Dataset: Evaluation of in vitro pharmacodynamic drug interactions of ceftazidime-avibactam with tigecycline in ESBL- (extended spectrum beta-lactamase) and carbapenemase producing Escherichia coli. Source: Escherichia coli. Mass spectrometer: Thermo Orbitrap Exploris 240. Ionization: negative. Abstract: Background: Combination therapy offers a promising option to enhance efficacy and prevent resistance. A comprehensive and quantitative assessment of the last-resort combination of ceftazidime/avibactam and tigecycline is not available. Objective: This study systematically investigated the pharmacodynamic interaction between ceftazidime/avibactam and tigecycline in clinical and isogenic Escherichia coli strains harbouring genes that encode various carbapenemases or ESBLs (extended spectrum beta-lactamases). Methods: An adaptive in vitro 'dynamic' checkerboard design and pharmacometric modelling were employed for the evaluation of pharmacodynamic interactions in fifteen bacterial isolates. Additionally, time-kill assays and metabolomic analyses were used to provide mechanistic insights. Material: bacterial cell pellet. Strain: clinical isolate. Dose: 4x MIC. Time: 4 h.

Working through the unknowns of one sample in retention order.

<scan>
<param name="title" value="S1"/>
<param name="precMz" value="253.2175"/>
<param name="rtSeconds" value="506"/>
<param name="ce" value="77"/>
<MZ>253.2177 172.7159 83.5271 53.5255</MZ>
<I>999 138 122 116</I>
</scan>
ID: Ion formula C16H29O2-; adduct and structure open. A better scan would help confirm this.

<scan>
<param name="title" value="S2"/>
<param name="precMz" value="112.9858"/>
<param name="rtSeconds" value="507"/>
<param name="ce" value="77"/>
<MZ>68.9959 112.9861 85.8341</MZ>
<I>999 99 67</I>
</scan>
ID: Losses from the precursor: CO2 to 68.9959. [M-H]- of C2HF3O2, probably Trifluoroacetic acid, O=C(O)C(F)(F)F. A better scan would help confirm this.
Ranked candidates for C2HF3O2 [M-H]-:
- Trifluoroacetic acid, O=C(O)C(F)(F)F (77%)
- other (23%)

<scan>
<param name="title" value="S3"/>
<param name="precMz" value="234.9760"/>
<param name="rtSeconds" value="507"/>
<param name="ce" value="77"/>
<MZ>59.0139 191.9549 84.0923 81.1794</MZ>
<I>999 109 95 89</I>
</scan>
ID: Likely inorganic or metal-containing ion. A better scan would help confirm this.

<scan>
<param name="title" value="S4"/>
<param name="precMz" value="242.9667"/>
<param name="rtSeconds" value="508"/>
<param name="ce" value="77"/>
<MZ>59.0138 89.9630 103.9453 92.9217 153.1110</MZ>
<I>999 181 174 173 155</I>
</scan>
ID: Best ion formula, uncertain: C9H8BrO3-.
Ranked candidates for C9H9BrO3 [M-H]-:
- (3-bromo-4-hydroxyphenyl)methyl acetate, CC(=O)OCc1ccc(O)c(Br)c1 (15%)
- other (85%)

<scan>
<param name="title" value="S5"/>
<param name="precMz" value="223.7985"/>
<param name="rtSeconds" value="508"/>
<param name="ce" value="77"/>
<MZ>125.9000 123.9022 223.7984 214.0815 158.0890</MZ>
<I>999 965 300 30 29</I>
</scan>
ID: Likely inorganic or metal-containing ion.

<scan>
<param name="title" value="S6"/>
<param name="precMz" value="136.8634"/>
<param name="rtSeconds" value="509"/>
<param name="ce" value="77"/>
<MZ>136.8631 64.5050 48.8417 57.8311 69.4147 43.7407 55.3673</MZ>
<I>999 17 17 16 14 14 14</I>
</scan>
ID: Likely inorganic or metal-containing ion. A better scan would help confirm this.

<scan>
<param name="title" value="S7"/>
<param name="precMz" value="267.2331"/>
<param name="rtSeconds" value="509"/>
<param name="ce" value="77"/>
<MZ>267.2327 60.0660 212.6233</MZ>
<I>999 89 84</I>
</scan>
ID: Best ion formula, uncertain: C17H31O2-. A better scan would help confirm this.

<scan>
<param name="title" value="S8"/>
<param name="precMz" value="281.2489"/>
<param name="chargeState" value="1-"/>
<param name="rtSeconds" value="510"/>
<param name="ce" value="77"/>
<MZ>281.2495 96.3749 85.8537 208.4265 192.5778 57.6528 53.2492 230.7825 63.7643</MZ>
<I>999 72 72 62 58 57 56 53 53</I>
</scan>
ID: Best ion formula, uncertain: C18H33O2-. A better scan would help confirm this.

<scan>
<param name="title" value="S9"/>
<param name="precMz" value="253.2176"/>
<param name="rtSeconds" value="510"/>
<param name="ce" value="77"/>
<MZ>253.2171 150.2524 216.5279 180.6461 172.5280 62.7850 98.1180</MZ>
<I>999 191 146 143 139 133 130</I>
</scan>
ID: Ion formula C16H29O2-; adduct and structure open. A better scan would help confirm this.

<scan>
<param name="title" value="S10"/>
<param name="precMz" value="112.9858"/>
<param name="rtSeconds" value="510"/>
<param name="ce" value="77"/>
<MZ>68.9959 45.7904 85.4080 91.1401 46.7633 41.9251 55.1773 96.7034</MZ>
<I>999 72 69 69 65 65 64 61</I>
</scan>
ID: Losses from the precursor: CO2 to 68.9959. [M-H]- of C2HF3O2, probably Trifluoroacetic acid, O=C(O)C(F)(F)F. Likely class: Carboxylic acids and derivatives. A better scan would help confirm this.
Ranked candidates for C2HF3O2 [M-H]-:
- Trifluoroacetic acid, O=C(O)C(F)(F)F (78%)
- other (22%)

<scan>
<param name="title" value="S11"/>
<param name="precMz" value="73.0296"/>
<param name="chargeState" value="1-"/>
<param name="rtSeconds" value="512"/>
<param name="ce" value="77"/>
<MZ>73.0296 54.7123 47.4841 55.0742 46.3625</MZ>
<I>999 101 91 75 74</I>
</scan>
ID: Ion formula C3H5O2-; adduct and structure open. A better scan would help confirm this.

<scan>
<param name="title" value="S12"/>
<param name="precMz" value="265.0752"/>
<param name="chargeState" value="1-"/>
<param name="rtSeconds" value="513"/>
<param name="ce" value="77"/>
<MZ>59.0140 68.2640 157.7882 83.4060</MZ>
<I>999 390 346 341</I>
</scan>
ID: Best ion formula, uncertain: C10H17O6S-. A better scan would help confirm this. Much of the strong signal is not assigned to this ion.

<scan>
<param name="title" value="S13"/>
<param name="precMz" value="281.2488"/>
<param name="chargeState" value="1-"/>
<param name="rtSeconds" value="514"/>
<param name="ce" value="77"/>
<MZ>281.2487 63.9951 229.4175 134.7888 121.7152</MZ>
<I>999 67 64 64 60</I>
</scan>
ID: Ion formula C18H33O2-; adduct and structure open. A better scan would help confirm this.

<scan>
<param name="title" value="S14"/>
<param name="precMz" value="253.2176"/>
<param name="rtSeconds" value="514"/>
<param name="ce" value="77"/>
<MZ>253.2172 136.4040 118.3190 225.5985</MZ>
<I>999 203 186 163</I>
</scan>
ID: Ion formula C16H29O2-; adduct and structure open. A better scan would help confirm this.

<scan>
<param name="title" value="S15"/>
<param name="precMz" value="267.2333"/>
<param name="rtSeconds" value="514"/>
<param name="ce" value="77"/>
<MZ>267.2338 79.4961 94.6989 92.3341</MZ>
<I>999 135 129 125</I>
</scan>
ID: Best ion formula, uncertain: C17H31O2-. A better scan would help confirm this.
